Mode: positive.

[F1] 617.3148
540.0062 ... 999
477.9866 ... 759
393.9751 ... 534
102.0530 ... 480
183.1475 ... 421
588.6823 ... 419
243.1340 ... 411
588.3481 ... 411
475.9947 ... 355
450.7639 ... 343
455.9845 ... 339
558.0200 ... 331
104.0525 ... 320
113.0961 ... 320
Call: Fragments with one fitting formula: 113.0961 C7H13O+. Retention 3.3 min.

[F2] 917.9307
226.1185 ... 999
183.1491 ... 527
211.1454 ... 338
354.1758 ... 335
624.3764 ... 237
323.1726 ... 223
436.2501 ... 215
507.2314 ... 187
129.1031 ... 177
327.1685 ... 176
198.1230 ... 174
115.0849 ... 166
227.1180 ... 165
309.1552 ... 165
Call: No annotation. Retention 5.0 min.

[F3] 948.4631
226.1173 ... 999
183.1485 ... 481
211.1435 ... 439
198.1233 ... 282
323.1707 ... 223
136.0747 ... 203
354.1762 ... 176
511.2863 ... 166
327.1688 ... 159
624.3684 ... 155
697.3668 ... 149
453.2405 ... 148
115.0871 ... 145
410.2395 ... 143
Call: Fragments with one fitting formula: 115.0871 C5H11N2O+. Retention 5.0 min.

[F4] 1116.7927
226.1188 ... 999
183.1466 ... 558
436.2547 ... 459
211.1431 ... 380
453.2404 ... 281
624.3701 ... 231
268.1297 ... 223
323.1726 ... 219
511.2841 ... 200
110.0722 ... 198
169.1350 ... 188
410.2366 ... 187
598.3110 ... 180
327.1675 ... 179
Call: No annotation. Retention 5.1 min.

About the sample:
Species: Homo sapiens
MS platform: maXis
Extract: methanol-water (4:1)
Material: breast milk
Clinical group: healthy
Method: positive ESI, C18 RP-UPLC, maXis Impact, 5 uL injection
